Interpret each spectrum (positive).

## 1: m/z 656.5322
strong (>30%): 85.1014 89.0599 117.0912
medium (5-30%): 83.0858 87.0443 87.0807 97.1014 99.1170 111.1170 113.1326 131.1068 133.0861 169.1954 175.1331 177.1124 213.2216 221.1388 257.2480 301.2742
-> [M+NH4]+ of C34H70O10; a weak lead is CCCCCCCCCCCCCCCCOCCOCCOCCOCCOCCOCCOCCOCCOCCO or something close to it. Eluted at 448 s.
Peak assignments: 83.0858: C6H11+ | 85.1014: C6H13+ | 87.0443: C4H7O2+ | 87.0807: C5H11O+ | 97.1014: C7H13+ | 99.1170: C7H15+ | 111.1170: C8H15+ | 113.1326: C8H17+ | 117.0912: C6H13O2+ | 131.1068: C7H15O2+ | 169.1954: C12H25+ | 175.1331: C9H19O3+ | 213.2216: C14H29O+ | 257.2480: C16H33O2+ | 301.2742: C18H37O3+

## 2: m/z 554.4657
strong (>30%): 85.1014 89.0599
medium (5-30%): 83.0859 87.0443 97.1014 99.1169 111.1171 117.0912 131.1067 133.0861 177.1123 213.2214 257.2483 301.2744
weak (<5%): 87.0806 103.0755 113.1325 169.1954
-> Ion C29H64NO8+, likely [M+NH4]+ of C29H60O8; structure open. Eluted at 446 s.
Peak assignments: 83.0859: C6H11+ | 85.1014: C6H13+ | 87.0443: C4H7O2+ | 97.1014: C7H13+ | 99.1169: C7H15+ | 103.0755: C5H11O2+ | 111.1171: C8H15+ | 113.1325: C8H17+ | 117.0912: C6H13O2+ | 131.1067: C7H15O2+ | 213.2214: C14H29O+ | 257.2483: C16H33O2+ | 301.2744: C18H37O3+
Chance of each structure for C29H60O8 [M+NH4]+: CCCCCCCCCCCCOCCOCCOCCOCCOCCOCCOCCOC(C)C, p=0.30 | CCCCCCCCCCCCOCCOCCOCCOCCOCCOCCOCCOCCC (in silico), p=0.06 | other, p=0.64

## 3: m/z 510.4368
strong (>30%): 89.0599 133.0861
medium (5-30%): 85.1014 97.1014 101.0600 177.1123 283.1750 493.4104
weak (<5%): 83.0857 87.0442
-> [M+NH4]+ of C27H56O7; a weak lead is CCCCCCCCCCCCCCCOCCOCCOCCOCCOCCOCCO or something close to it. Class: Organooxygen compounds. Eluted at 457 s.
Peak assignments: 85.1014: C6H13+ | 87.0442: C4H7O2+ | 97.1014: C7H13+ | 101.0600: C5H9O2+ | 283.1750: C12H27O7+ | 493.4104: C27H57O7+ loss of NH3
Chance of each structure for C27H56O7 [M+NH4]+: CCCCCCCCCCCCCCCOCCOCCOCCOCCOCCOCCO, p=0.50 | other, p=0.50

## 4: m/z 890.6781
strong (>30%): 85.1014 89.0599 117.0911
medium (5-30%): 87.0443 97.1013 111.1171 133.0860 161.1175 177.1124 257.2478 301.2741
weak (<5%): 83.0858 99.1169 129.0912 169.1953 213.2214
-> [M+NH4]+ of C45H92O15; a weak lead is CCCCCCCCCCCCCCCCCOCCOCCOCCOCCOCCOCCOCCOCCOCCOCCOCCOCCOCCOCCO or something close to it. Class: Organooxygen compounds. Eluted at 449 s.
Peak assignments: 83.0858: C6H11+ | 85.1014: C6H13+ | 87.0443: C4H7O2+ | 89.0599: C4H9O2+ | 97.1013: C7H13+ | 99.1169: C7H15+ | 111.1171: C8H15+ | 117.0911: C6H13O2+ | 133.0860: C6H13O3+ | 161.1175: C8H17O3+ | 177.1124: C8H17O4+ | 213.2214: C14H29O+ | 257.2478: C16H33O2+ | 301.2741: C18H37O3+

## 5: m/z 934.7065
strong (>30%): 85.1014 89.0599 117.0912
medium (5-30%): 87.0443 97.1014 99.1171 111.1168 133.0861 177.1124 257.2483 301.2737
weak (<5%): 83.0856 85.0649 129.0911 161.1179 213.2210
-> Ion C47H100NO16+, likely [M+NH4]+ of C47H96O16; structure open. Eluted at 451 s.
Peak assignments: 85.1014: C6H13+ | 87.0443: C4H7O2+ | 89.0599: C4H9O2+ | 97.1014: C7H13+ | 99.1171: C7H15+ | 111.1168: C8H15+ | 117.0912: C6H13O2+ | 129.0911: C7H13O2+ | 133.0861: C6H13O3+ | 161.1179: C8H17O3+ | 177.1124: C8H17O4+ | 257.2483: C16H33O2+ | 301.2737: C18H37O3+

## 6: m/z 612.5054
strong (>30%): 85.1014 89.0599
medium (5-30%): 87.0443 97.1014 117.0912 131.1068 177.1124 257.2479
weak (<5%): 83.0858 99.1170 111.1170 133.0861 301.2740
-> [M+NH4]+ of C32H66O9; a weak lead is CCCCCCCCCCCCCCCCOCCOCCOCCOCCOCCOCCOCCOCCO or something close to it. Eluted at 453 s.
Peak assignments: 85.1014: C6H13+ | 87.0443: C4H7O2+ | 97.1014: C7H13+ | 99.1170: C7H15+ | 117.0912: C6H13O2+ | 131.1068: C7H15O2+ | 257.2479: C16H33O2+

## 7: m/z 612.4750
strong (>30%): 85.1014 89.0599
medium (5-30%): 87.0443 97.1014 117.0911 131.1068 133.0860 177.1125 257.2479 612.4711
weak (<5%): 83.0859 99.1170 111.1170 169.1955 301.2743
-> Fragments with one fitting formula: 133.0860 C6H13O3+, 131.1068 C7H15O2+, 117.0911 C6H13O2+, 97.1014 C7H13+, 89.0599 C4H9O2+, 87.0443 C4H7O2+, 85.1014 C6H13+. Tentative formulas, best first: C37H62N3O4+ (score 0.37, explains 100%). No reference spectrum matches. Eluted at 450 s.

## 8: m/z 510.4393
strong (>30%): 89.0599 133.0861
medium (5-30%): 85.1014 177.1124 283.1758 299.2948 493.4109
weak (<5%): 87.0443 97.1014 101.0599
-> [M+NH4]+ of C27H56O7; a weak lead is CCCCCCCCCCCCCCCOCCOCCOCCOCCOCCOCCO or something close to it. Class: Organooxygen compounds. Eluted at 457 s.
Peak assignments: 85.1014: C6H13+ | 97.1014: C7H13+ | 283.1758: C12H27O7+ | 493.4109: C27H57O7+ loss of NH3
Chance of each structure for C27H56O7 [M+NH4]+: CCCCCCCCCCCCCCCOCCOCCOCCOCCOCCOCCO, p=0.50 | other, p=0.50

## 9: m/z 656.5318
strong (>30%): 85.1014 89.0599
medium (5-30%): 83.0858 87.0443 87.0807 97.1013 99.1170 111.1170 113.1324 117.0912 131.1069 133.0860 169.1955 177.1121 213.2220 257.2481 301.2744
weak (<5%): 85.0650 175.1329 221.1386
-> [M+NH4]+ of C34H70O10; a weak lead is CCCCCCCCCCCCCCCCOCCOCCOCCOCCOCCOCCOCCOCCOCCO or something close to it. Class: Organooxygen compounds. Eluted at 454 s.
Peak assignments: 83.0858: C6H11+ | 85.1014: C6H13+ | 87.0443: C4H7O2+ | 87.0807: C5H11O+ | 97.1013: C7H13+ | 99.1170: C7H15+ | 111.1170: C8H15+ | 113.1324: C8H17+ | 117.0912: C6H13O2+ | 131.1069: C7H15O2+ | 169.1955: C12H25+ | 175.1329: C9H19O3+ | 213.2220: C14H29O+ | 257.2481: C16H33O2+ | 301.2744: C18H37O3+

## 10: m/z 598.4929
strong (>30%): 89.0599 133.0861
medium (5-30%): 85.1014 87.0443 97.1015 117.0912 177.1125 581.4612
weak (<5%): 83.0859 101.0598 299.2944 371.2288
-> [M+NH4]+ of C31H64O9; a weak lead is CCCCCCCCCCCCCCCOCCOCCOCCOCCOCCOCCOCCOCCO or something close to it. Class: Organooxygen compounds. Eluted at 453 s.
Peak assignments: 83.0859: C6H11+ | 85.1014: C6H13+ | 87.0443: C4H7O2+ | 97.1015: C7H13+ | 101.0598: C5H9O2+ | 117.0912: C6H13O2+ | 371.2288: C16H35O9+ | 581.4612: C31H65O9+ loss of NH3
Chance of each structure for C31H64O9 [M+NH4]+: CCCCCCCCCCCCCCCOCCOCCOCCOCCOCCOCCOCCOCCO, p=0.68 | other, p=0.32

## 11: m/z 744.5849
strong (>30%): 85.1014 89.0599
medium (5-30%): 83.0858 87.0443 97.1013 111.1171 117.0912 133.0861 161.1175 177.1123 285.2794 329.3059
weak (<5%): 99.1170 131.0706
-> [M+NH4]+ of C38H78O12; a weak lead is CCCCCCCCCCCCCCCCOCCOCCOCCOCCOCCOCCOCCOCCOCCOCCOCCO or something close to it. Eluted at 454 s.
Peak assignments: 83.0858: C6H11+ | 85.1014: C6H13+ | 87.0443: C4H7O2+ | 89.0599: C4H9O2+ | 97.1013: C7H13+ | 111.1171: C8H15+ | 117.0912: C6H13O2+ | 133.0861: C6H13O3+ | 161.1175: C8H17O3+ | 177.1123: C8H17O4+ | 285.2794: C18H37O2+ | 329.3059: C20H41O3+

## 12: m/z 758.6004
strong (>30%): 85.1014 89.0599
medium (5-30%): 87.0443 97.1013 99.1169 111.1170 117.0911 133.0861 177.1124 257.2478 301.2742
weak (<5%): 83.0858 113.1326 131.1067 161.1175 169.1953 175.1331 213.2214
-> [M+NH4]+ of C39H80O12; a weak lead is CCCCCCCCCCCCCCCCCOCCOCCOCCOCCOCCOCCOCCOCCOCCOCCOCCO or something close to it. Class: Organooxygen compounds. Eluted at 458 s.
Peak assignments: 83.0858: C6H11+ | 85.1014: C6H13+ | 87.0443: C4H7O2+ | 89.0599: C4H9O2+ | 97.1013: C7H13+ | 99.1169: C7H15+ | 111.1170: C8H15+ | 117.0911: C6H13O2+ | 131.1067: C7H15O2+ | 133.0861: C6H13O3+ | 177.1124: C8H17O4+ | 257.2478: C16H33O2+ | 301.2742: C18H37O3+

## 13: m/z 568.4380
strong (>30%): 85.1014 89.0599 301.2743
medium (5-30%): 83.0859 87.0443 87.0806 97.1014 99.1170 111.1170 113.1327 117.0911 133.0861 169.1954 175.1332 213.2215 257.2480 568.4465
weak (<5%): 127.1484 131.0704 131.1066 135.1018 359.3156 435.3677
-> Fragments with one fitting formula: 169.1954 C12H25+, 133.0861 C6H13O3+, 117.0911 C6H13O2+, 113.1327 C8H17+, 111.1170 C8H15+, 99.1170 C7H15+, 97.1014 C7H13+, 89.0599 C4H9O2+, 87.0806 C5H11O+, 87.0443 C4H7O2+, 85.1014 C6H13+, 83.0859 C6H11+. No formula scored well. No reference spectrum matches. Eluted at 454 s.

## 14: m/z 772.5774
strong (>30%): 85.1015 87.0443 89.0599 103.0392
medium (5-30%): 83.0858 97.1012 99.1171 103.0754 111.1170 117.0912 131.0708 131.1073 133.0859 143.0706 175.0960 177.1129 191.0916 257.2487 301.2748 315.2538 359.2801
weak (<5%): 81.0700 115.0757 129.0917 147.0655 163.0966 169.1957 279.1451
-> Tentative composition C39H82NO13+. Eluted at 455 s.
Peak assignments: 81.0700: C6H9+ | 83.0858: C6H11+ | 85.1015: C6H13+ | 87.0443: C4H7O2+ | 89.0599: C4H9O2+ | 97.1012: C7H13+ | 99.1171: C7H15+ | 103.0392: C4H7O3+ | 103.0754: C5H11O2+ | 111.1170: C8H15+ | 115.0757: C6H11O2+ | 117.0912: C6H13O2+ | 129.0917: C7H13O2+ | 131.0708: C6H11O3+ | 131.1073: C7H15O2+ | 133.0859: C6H13O3+ | 143.0706: C7H11O3+ | 147.0655: C6H11O4+ | 163.0966: C7H15O4+ | 169.1957: C12H25+ | 175.0960: C8H15O4+ | 177.1129: C8H17O4+ | 191.0916: C8H15O5+ | 257.2487: C16H33O2+ | 301.2748: C18H37O3+ | 315.2538: C18H35O4+ | 359.2801: C20H39O5+
Chance of each structure for C39H78O13 [M+NH4]+: C=CCOCCOCCOCCOCCOCCOCCOCCOCCOCCOCCOCCOCCOCCCCCCCCCCCC, p=0.38 | CCCCCCCCCCCCOCCOCCOCCOCCOCCOCCOCCOCCOCCOCCOCCOC1CCCCO1, p=0.08 | CCCCCCCCCCCCOCCOCCOCCOCCOCCOCCOCCOCCOCCOCCOCCC(=O)OC(C)(C)C, p=0.03 | other, p=0.51

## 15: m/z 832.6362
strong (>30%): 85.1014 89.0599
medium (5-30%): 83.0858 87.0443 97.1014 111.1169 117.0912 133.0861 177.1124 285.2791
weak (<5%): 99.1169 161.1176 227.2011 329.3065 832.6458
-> [M+NH4]+ of C42H86O14; a weak lead is CCCCCCCCCCCCCCCCOCCOCCOCCOCCOCCOCCOCCOCCOCCOCCOCCOCCOCCO or something close to it. Class: Organooxygen compounds. Eluted at 450 s.
Peak assignments: 83.0858: C6H11+ | 85.1014: C6H13+ | 87.0443: C4H7O2+ | 89.0599: C4H9O2+ | 97.1014: C7H13+ | 111.1169: C8H15+ | 117.0912: C6H13O2+ | 133.0861: C6H13O3+ | 177.1124: C8H17O4+ | 285.2791: C18H37O2+ | 329.3065: C20H41O3+ | 832.6458: C42H90NO14+ (precursor)

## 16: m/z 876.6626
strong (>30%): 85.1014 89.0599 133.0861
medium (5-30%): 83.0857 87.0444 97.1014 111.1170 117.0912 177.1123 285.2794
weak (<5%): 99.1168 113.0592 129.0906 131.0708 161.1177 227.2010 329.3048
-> [M+NH4]+ of C44H90O15; a weak lead is CCCCCCCCCCCCCCCCOCCOCCOCCOCCOCCOCCOCCOCCOCCOCCOCCOCCOCCOCCO or something close to it. Eluted at 448 s.
Peak assignments: 83.0857: C6H11+ | 85.1014: C6H13+ | 87.0444: C4H7O2+ | 89.0599: C4H9O2+ | 97.1014: C7H13+ | 111.1170: C8H15+ | 117.0912: C6H13O2+ | 131.0708: C6H11O3+ | 133.0861: C6H13O3+ | 177.1123: C8H17O4+ | 227.2010: C14H27O2+ | 285.2794: C18H37O2+ | 329.3048: C20H41O3+
Chance of each structure for C44H90O15 [M+NH4]+: CCCCCCCCCCCCCCCCOCCOCCOCCOCCOCCOCCOCCOCCOCCOCCOCCOCCOCCOCCO, p=0.43 | other, p=0.57

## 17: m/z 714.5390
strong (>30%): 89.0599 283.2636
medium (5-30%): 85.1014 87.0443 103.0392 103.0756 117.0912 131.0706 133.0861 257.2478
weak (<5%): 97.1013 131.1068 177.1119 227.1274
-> Ion C36H76NO12+, likely [M+NH4]+ of C36H72O12; structure open. This scan alone may not settle the call. Eluted at 446 s.
Peak assignments: 85.1014: C6H13+ | 87.0443: C4H7O2+ | 89.0599: C4H9O2+ | 97.1013: C7H13+ | 103.0392: C4H7O3+ | 103.0756: C5H11O2+ | 117.0912: C6H13O2+ | 131.0706: C6H11O3+ | 133.0861: C6H13O3+ | 257.2478: C16H33O2+ | 283.2636: C18H35O2+
Chance of each structure for C36H72O12 [M+NH4]+: CCCCCCCCCCCCCCCCOCCOCCOCCOCCOCCOCCOCCOCCOCCOCC(=O)O, p=0.33 | other, p=0.67

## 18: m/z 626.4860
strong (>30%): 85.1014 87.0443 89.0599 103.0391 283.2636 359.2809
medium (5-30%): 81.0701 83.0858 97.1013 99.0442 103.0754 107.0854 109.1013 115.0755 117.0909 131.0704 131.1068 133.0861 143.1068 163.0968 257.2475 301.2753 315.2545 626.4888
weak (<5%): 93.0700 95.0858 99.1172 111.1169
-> [M+NH4]+ of C32H64O10; a weak lead is CCCCCCCCCCCCCCCCOCCOCCOCCOCCOCCOCCOCCOCC(=O)O or something close to it. Class: Carboxylic acids and derivatives. Eluted at 452 s.
Peak assignments: 81.0701: C6H9+ | 83.0858: C6H11+ | 85.1014: C6H13+ | 87.0443: C4H7O2+ | 89.0599: C4H9O2+ | 93.0700: C7H9+ | 95.0858: C7H11+ | 97.1013: C7H13+ | 99.0442: C5H7O2+ | 99.1172: C7H15+ | 103.0391: C4H7O3+ | 103.0754: C5H11O2+ | 107.0854: C8H11+ | 109.1013: C8H13+ | 111.1169: C8H15+ | 115.0755: C6H11O2+ | 117.0909: C6H13O2+ | 131.0704: C6H11O3+ | 131.1068: C7H15O2+ | 133.0861: C6H13O3+ | 143.1068: C8H15O2+ | 163.0968: C7H15O4+ | 257.2475: C16H33O2+ | 283.2636: C18H35O2+ | 301.2753: C18H37O3+ | 315.2545: C18H35O4+ | 626.4888: C32H68NO10+ (precursor)
Chance of each structure for C32H64O10 [M+NH4]+: CCCCCCCCCCCCCCCCOCCOCCOCCOCCOCCOCCOCCOCC(=O)O, p=0.63 | other, p=0.37

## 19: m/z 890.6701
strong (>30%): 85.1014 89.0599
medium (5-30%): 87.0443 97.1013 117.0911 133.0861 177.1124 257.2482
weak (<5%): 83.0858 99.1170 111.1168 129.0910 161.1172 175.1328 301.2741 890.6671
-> Fragments with one fitting formula: 133.0861 C6H13O3+, 117.0911 C6H13O2+, 97.1013 C7H13+, 89.0599 C4H9O2+, 87.0443 C4H7O2+, 85.1014 C6H13+. No formula scored well. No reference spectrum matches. Eluted at 447 s.

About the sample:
Species named by the depositors: Homo sapiens
Mass spectrometer: Q Exactive
Preparation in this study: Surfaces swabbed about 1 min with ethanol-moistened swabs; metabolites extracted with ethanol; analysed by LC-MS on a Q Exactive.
Material: surface swab
Extract: ethanol
Setting: house
Study: Homechem LCMS data
